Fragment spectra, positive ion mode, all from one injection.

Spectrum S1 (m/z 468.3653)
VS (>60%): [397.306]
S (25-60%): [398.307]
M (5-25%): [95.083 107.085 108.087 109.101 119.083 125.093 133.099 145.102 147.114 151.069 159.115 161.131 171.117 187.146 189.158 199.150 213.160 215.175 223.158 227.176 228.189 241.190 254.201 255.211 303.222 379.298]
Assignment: Likely formula C27H46O5 ([M+NH4]+, ion C27H50NO5+). Observed at 6.3 min.

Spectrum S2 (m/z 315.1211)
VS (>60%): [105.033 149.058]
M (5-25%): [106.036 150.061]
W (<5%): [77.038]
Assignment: Likely Diethylene glycol dibenzoate, O=C(OCCOCCOC(=O)c1ccccc1)c1ccccc1 (C18H18O5, [M+H]+). Observed at 6.4 min.
Peak formulas, by exact mass: 105.033: C7H5O+ benzoyl; 149.058: C9H9O2+ (*CCOC(=O)c1ccccc1)
Structure candidates for C18H18O5 [M+H]+, most likely first: 83% Diethylene glycol dibenzoate, O=C(OCCOCCOC(=O)c1ccccc1)c1ccccc1; 17% not listed

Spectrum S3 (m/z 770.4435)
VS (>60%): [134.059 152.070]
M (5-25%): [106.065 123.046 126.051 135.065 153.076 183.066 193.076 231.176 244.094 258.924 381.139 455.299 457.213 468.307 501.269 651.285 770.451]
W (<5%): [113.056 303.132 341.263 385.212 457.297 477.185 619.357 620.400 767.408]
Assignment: Ion formula probably C43H64NO11+. Observed at 6.0 min.
Peak formulas, by exact mass: 106.065: C7H8N+; 134.059: C8H8NO+; 152.070: C8H10NO2+; 153.076: C5H13O5+; 381.139: C15H25O11+; 385.212: C27H29O2+; 455.299: C25H43O7+; 457.297: C21H45O10+; 468.307: C29H42NO4+; 501.269: C25H41O10+; 619.357: C38H51O7+; 620.400: C31H58NO11+; 770.451: C43H64NO11+ (precursor)
Structure candidates for C43H63NO11 [M+H]+, most likely first: 45% CNc1ccccc1C(=O)OC1CC2(C)C(O)CC3(C)C4(C)CCC5C(C)(CO)C(OC6OCC(O)C(O)C6O)CCC5(C)C4CC4OC43C2CC1(C)C=O; 55% not listed

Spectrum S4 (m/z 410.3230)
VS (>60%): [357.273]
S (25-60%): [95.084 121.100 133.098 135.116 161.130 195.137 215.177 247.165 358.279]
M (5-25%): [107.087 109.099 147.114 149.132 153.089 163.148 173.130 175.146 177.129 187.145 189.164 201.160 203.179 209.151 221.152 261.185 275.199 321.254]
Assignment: The ion is C24H44NO4+. A better scan would help confirm this. Some main peaks are unassigned, so the spectrum may be mixed. Observed at 6.2 min.

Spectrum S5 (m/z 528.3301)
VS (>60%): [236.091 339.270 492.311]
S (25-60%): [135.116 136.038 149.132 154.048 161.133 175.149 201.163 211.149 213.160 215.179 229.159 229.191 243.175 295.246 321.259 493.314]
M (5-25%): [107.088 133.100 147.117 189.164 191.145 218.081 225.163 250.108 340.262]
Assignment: The ion is C31H46NO6+. Observed at 6.1 min.
Peak formulas, by exact mass: 133.100: C10H13+; 135.116: C10H15+; 136.038: C7H6NO2+; 147.117: C11H15+; 149.132: C11H17+; 161.133: C12H17+; 175.149: C13H19+; 189.164: C14H21+; 201.163: C15H21+; 215.179: C16H23+; 218.081: C12H12NO3+; 225.163: C17H21+; 229.159: C16H21O+; 236.091: C12H14NO4+; 243.175: C17H23O+; 250.108: C13H16NO4+; 340.262: C23H34NO+; 492.311: C31H42NO4+ (2 H2O lost)

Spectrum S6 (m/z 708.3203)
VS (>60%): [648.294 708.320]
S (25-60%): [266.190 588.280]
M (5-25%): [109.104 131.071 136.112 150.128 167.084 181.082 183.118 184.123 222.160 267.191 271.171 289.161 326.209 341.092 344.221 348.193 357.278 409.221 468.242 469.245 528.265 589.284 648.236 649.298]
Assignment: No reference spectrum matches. No formula scored well. By mass alone: 150.128 C10H16N+, 136.112 C9H14N+. Observed at 6.3 min.

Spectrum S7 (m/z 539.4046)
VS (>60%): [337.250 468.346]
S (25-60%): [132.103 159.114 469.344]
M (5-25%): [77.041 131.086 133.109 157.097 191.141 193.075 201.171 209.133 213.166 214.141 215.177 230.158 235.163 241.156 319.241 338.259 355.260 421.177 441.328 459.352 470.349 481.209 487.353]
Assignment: Likely formula C30H51NO6 ([M+NH4]+, ion C30H55N2O6+). Observed at 5.7 min.
Peak formulas, by exact mass: 131.086: C10H11+; 157.097: C7H13N2O2+; 191.141: C13H19O+; 193.075: C13H9N2+; 209.133: C16H17+; 215.177: C16H23+; 235.163: C10H23N2O4+; 241.156: C17H21O+; 337.250: C19H33N2O3+; 355.260: C19H35N2O4+; 441.328: C24H45N2O5+ (C6H10O lost); 468.346: C30H46NO3+ (H9NO3 lost); 487.353: C29H47N2O4+ (CH8O2 lost)
Structure candidates for C30H51NO6 [M+NH4]+, most likely first: 21% Leucocholic acid, CC(C)CC(NC(=O)CCC(C)C1CCC2C3C(O)CC4CC(O)CCC4(C)C3CC(O)C12C)C(=O)O; 17% COC(=O)C(NC(=O)CCC(C)C1CCC2C3C(O)CC4CC(O)CCC4(C)C3CC(O)C12C)C(C)C; 9% CCOC(=O)CCCNC(=O)CCC(C)C1CCC2C3C(O)CC4CC(O)CCC4(C)C3CC(O)C12C; 6% CC(CCC(=O)NCCCCCC(=O)O)C1CCC2C3C(O)CC4CC(O)CCC4(C)C3CC(O)C12C; 5% CCC(C)C(NC(=O)CCC(C)C1CCC2C3CC(O)C4CC(O)CCC4(C)C3CC(O)C12C)C(=O)O; 42% not listed

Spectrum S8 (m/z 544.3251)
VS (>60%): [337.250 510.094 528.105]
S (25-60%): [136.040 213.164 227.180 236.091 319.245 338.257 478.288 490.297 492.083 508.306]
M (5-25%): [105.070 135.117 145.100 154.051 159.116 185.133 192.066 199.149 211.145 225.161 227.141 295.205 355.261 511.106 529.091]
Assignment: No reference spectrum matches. No formula scored well. Mass differences fit 2 H2O to 508.306, 3 H2O to 490.297. By mass alone: 159.116 C12H15+, 145.100 C11H13+, 135.117 C10H15+, 105.070 C8H9+. Observed at 5.6 min.

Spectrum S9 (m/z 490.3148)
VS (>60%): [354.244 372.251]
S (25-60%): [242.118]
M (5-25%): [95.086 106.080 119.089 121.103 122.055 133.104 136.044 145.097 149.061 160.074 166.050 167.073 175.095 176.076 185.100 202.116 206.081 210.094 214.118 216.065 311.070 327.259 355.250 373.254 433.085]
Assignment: Ion formula probably C28H44NO6+. Observed at 6.4 min.
Peak formulas, by exact mass: 160.074: C10H10NO+; 166.050: C8H8NO3+; 175.095: C8H15O4+; 206.081: C11H12NO3+; 216.065: C12H10NO3+; 242.118: C15H16NO2+; 354.244: C23H32NO2+; 372.251: C23H34NO3+

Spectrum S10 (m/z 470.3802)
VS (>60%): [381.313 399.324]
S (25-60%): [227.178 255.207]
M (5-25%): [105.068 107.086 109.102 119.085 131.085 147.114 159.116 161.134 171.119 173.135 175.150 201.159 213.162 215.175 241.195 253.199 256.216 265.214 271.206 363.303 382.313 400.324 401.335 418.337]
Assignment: Likely formula C27H48O5 ([M+NH4]+, ion C27H52NO5+). Observed at 5.5 min.
Peak formulas, by exact mass: 107.086: C8H11+; 109.102: C8H13+; 119.085: C9H11+; 131.085: C10H11+; 159.116: C12H15+; 213.162: C16H21+; 227.178: C17H23+; 241.195: C18H25+; 256.216: C19H28+•; 265.214: C17H29O2+; 381.313: C27H41O+ (H11NO4 lost); 399.324: C27H43O2+ (H9NO3 lost)
Structure candidates for C27H48O5 [M+NH4]+, most likely first: 30% 5beta-Bufol, CC(CCCC(C)(O)CO)C1CCC2C3C(O)CC4CC(O)CCC4(C)C3CC(O)C12C; 8% 5b-Cholestane-3a,7a,12a,24,25-pentol, CC(CCC(O)C(C)(C)O)C1CCC2C3C(O)CC4CC(O)CCC4(C)C3CC(O)C12C; 6% Latimerol, CC(CCCC(CO)CO)C1CCC2C3C(O)CC4CC(O)CCC4(C)C3CC(O)C12C; 4% 5b-Cholestane-3a,7a,12a,23R,25-pentol, CC(CC(O)CC(C)(C)O)C1CCC2C3C(O)CC4CC(O)CCC4(C)C3CC(O)C12C; 3% CC(CCCC(CO)CO)C1CCC2C3C(O)CC4CC(O)CCC4(C)C3C(O)CC12C; 49% not listed

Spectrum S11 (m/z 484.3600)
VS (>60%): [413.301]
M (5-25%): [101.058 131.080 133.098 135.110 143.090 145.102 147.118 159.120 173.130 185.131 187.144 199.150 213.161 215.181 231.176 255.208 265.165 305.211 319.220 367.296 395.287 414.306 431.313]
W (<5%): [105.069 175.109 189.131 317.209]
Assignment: Tentatively CC(CCCC(CO)C(=O)O)C1CCC2C3C(O)CC4CC(O)CCC4(C)C3CC(O)C12C or a related isomer (C27H46O6, [M+NH4]+). Observed at 5.7 min.
Peak formulas, by exact mass: 101.058: C5H9O2+; 105.069: C8H9+; 145.102: C11H13+; 185.131: C14H17+; 255.208: C19H27+; 265.165: C12H25O6+; 367.296: C26H39O+; 413.301: C27H41O3+ (H9NO3 lost); 431.313: C27H43O4+ (2 H2O + NH3 lost)
Structure candidates for C27H46O6 [M+NH4]+, most likely first: 19% CC(CCCC(CO)C(=O)O)C1CCC2C3C(O)CC4CC(O)CCC4(C)C3CC(O)C12C; 12% CC(CCC(O)C(C)C(=O)O)C1CCC2C3C(O)CC4CC(O)CCC4(C)C3CC(O)C12C; 8% CCC1C(O)C2C(CC(O)C3(C)C(C(C)CC(CO)C(=O)O)CCC23)C2(C)CCC(O)CC12; 7% CC(CC(O)CC(C)C1CCC2C3C(O)CC4CC(O)CCC4(C)C3CC(O)C12C)C(=O)O; 3% COCCOC(=O)CCC(C)C1CCC2C3C(O)CC4CC(O)CCC4(C)C3CC(O)C12C; 51% not listed

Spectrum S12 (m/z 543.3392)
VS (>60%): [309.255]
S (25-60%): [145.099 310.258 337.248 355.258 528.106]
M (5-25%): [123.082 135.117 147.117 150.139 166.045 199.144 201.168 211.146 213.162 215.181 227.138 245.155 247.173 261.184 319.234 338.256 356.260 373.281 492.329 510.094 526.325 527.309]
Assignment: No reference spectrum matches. No formula scored well. By mass alone: 147.117 C11H15+, 135.117 C10H15+. Observed at 6.2 min.

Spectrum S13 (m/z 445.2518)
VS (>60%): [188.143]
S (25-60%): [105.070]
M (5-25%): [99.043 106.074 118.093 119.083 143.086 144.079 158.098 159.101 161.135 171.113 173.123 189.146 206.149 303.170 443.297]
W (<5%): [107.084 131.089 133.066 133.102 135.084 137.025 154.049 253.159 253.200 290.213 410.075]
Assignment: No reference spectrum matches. No formula scored well. By mass alone: 143.086 C11H11+, 105.070 C8H9+. Observed at 5.7 min.

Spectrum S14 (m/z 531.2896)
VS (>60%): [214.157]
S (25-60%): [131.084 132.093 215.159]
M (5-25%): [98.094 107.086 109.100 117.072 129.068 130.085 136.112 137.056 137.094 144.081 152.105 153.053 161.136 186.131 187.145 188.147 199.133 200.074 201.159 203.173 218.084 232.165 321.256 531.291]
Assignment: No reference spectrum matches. No formula scored well. By mass alone: 144.081 C10H10N+, 136.112 C9H14N+. Observed at 5.9 min.

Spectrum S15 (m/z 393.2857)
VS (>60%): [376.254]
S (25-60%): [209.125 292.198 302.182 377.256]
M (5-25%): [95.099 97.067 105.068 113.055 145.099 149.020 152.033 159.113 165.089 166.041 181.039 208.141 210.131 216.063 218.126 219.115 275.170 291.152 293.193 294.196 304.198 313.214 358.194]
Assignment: The ion is C21H37N4O3+. A better scan would help confirm this. Observed at 5.9 min.

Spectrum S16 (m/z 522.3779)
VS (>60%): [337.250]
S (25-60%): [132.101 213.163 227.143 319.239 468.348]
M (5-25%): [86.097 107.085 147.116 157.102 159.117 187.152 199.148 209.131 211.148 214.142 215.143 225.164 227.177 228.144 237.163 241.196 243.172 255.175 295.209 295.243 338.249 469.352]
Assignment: The ion is C30H52NO6+. Observed at 5.7 min.
Peak formulas, by exact mass: 86.097: C5H12N+; 107.085: C8H11+; 132.101: C6H14NO2+; 147.116: C11H15+; 157.102: C12H13+; 159.117: C12H15+; 199.148: C15H19+; 209.131: C16H17+; 211.148: C16H19+; 213.163: C16H21+; 214.142: C11H20NO3+; 225.164: C17H21+; 227.143: C16H19O+; 227.177: C17H23+; 237.163: C18H21+; 241.196: C18H25+; 243.172: C17H23O+; 255.175: C18H23O+; 295.209: C14H31O6+; 468.348: C30H46NO3+ (3 H2O lost)

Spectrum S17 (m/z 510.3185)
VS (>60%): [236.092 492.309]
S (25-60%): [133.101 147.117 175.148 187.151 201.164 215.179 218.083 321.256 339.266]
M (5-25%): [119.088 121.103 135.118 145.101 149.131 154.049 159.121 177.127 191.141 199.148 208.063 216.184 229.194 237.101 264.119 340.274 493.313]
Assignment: Ion formula probably C31H44NO5+. Observed at 6.1 min.
Peak formulas, by exact mass: 133.101: C10H13+; 145.101: C11H13+; 147.117: C11H15+; 149.131: C11H17+; 154.049: C7H8NO3+; 175.148: C13H19+; 177.127: C12H17O+; 191.141: C13H19O+; 199.148: C15H19+; 201.164: C15H21+; 215.179: C16H23+; 229.194: C17H25+; 236.092: C12H14NO4+; 321.256: C24H33+; 339.266: C24H35O+; 340.274: C24H36O+•; 492.309: C31H42NO4+ (H2O lost)
Structure candidates for C31H45NO6 [M+H-H2O]+, most likely first: 20% CC(CCC(=O)Nc1ccc(O)c(C(=O)O)c1)C1CCC2C3CCC4CC(O)CCC4(C)C3CC(O)C12C (in silico); 80% not listed

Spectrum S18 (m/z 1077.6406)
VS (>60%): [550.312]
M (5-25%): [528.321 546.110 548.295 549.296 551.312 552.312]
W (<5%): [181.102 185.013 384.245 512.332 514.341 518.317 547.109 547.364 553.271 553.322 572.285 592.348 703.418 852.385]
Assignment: Ion formula probably C62H90N2NaO12+. Another ion of the same compound would help confirm this. Some main peaks are unassigned, so the spectrum may be mixed. Observed at 6.1 min.

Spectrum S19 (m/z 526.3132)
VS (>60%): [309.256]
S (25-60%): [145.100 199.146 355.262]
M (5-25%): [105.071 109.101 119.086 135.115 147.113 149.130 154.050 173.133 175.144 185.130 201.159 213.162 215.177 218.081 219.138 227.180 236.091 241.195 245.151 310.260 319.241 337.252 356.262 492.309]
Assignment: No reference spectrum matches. No formula scored well. By mass alone: 173.133 C13H17+, 109.101 C8H13+, 105.071 C8H9+. Observed at 6.2 min.

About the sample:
MS platform: maXis
Study design: Fecal sample LC-MS/MS data from patients with varying inflammatory bowel disease severity.
Run type: blank
Data set: IBD Severity
